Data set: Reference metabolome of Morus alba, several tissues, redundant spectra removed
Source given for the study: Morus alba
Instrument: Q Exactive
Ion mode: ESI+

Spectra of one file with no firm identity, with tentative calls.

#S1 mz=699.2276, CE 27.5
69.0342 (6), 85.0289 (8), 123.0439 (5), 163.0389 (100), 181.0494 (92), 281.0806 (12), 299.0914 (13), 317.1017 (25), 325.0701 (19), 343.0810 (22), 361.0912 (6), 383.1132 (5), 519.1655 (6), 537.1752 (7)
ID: Likely formula C35H38O15 ([M+H]+, ion C35H39O15+).

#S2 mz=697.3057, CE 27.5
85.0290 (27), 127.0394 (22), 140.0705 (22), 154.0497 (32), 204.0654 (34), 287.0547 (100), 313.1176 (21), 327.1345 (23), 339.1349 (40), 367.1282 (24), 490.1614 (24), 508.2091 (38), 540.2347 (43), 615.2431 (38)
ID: Fragments with one fitting formula: 154.0497 C7H8NO3+, 140.0705 C7H10NO2+, 85.0290 C4H5O2+.

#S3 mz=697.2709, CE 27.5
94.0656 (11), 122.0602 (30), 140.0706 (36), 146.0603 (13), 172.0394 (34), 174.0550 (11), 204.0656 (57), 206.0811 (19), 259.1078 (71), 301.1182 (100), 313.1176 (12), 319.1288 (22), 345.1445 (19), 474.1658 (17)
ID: Fragments with one fitting formula: 140.0706 C7H10NO2+, 122.0602 C7H8NO+, 94.0656 C6H8N+.

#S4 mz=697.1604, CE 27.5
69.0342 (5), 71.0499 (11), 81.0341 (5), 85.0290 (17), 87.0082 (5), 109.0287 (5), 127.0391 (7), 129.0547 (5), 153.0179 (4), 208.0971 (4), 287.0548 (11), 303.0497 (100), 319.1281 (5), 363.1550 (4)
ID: Peaks explained: 303.0497 C15H11O7+, 85.0290 C4H5O2+, 71.0499 C4H7O+. Tentatively Quercetin 3-(6''-malonylneohesperidoside), CC1OC(OC2C(Oc3c(-c4ccc(O)c(O)c4)oc4cc(O)cc(O)c4c3=O)OC(COC(=O)CC(=O)O)C(O)C2O)C(O)C(O)C1O or a related isomer (C30H32O19, [M+H]+). Class: Flavonoids.
Candidates for C30H32O19 [M+H]+, with the chance of each: CC1OC(Oc2cc(O)c3c(=O)c(OC4OC(COC(=O)CC(=O)O)C(O)C(O)C4O)c(-c4ccc(O)c(O)c4)oc3c2)C(O)C(O)C1O: 0.30; Quercetin 3-(6''-malonylneohesperidoside), CC1OC(OC2C(Oc3c(-c4ccc(O)c(O)c4)oc4cc(O)cc(O)c4c3=O)OC(COC(=O)CC(=O)O)C(O)C2O)C(O)C(O)C1O: 0.24; other: 0.46

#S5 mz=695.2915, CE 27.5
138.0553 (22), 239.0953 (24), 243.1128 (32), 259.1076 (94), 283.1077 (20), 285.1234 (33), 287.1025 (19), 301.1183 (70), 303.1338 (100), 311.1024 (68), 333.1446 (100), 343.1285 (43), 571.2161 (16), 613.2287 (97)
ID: Fragments with one fitting formula: 138.0553 C7H8NO2+.

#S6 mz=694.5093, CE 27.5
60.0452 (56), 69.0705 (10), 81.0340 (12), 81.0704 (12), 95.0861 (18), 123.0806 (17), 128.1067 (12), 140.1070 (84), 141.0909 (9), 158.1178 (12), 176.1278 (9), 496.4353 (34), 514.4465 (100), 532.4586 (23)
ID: Mass differences fit C6H10O5 to 532.4586, C6H12O6 to 514.4465. Tentative composition C36H72NO11+.
Candidates for C36H71NO11 [M+H]+, with the chance of each: CCCCCCCCCCCCN(CC(O)C(O)C(OC1OC(CO)C(O)C(O)C1O)C(O)CO)C(=O)CCCCCCCCCCC: 0.17; other: 0.83

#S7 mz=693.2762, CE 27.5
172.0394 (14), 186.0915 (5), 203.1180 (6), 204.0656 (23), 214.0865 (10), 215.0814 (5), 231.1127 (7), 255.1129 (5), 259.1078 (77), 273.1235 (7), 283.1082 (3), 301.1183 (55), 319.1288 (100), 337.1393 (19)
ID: Tentative composition C35H41N4O11+.

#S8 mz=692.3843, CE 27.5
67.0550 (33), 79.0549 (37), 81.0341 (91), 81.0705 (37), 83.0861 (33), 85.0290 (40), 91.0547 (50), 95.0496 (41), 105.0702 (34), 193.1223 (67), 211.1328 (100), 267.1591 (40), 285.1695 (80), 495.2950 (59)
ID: Assigned ions: 285.1695 C15H25O5+, 211.1328 C12H19O3+, 81.0341 C5H5O+. A weak lead: MGDG 24:4;O4, C33H54O14, [M+NH4]+.

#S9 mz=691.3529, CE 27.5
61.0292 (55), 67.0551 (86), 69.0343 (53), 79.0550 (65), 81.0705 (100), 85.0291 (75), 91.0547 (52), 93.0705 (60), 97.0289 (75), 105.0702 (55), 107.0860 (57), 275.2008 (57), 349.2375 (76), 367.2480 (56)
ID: Mass differences fit C12H20O10 to 367.2480. Fragments: 349.2375 C21H33O4+, 97.0289 C5H5O2+, 85.0291 C4H5O2+, 81.0705 C6H9+, 79.0550 C6H7+, 67.0551 C5H7+. Tentative composition C33H55O15+.

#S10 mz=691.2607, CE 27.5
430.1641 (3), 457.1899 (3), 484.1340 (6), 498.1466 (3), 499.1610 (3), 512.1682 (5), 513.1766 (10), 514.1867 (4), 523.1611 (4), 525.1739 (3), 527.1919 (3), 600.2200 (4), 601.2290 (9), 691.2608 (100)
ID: Tentative formulas, best first: C35H39N4O11+ (score 0.32, explains 94%).

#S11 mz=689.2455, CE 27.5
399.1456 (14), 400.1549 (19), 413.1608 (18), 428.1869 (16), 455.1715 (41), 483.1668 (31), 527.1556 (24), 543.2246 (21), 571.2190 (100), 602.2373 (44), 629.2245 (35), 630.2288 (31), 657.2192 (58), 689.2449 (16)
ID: Mass differences fit CH4O to 657.2192, C2H4O2 to 629.2245. Tentative formulas, best first: C35H37N4O11+ (score 0.14, explains 94%).

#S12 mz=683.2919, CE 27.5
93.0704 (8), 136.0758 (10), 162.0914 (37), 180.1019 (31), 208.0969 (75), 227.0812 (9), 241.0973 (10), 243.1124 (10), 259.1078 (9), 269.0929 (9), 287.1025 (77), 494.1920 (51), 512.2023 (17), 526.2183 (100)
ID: Fragments with one fitting formula: 136.0758 C8H10NO+, 93.0704 C7H9+.

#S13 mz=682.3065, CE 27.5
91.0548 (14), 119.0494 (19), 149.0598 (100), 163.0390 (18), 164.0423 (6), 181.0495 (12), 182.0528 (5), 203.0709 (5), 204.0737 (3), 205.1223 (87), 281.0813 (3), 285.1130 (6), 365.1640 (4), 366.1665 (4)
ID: Tentative composition C33H48NO14+.

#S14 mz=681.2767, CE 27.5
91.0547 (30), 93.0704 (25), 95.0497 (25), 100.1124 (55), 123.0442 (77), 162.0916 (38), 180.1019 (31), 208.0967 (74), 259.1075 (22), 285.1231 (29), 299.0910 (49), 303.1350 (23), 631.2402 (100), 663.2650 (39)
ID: Fragments with one fitting formula: 123.0442 C7H7O2+, 100.1124 C6H14N+, 91.0547 C7H7+. Tentative formulas, best first: C34H41N4O11+ (score 0.22, explains 93%).

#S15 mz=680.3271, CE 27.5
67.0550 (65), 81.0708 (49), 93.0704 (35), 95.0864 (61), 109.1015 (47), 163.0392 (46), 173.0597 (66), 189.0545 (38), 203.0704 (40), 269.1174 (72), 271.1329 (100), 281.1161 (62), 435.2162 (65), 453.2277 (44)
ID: Fragments with one fitting formula: 109.1015 C8H13+, 93.0704 C7H9+.
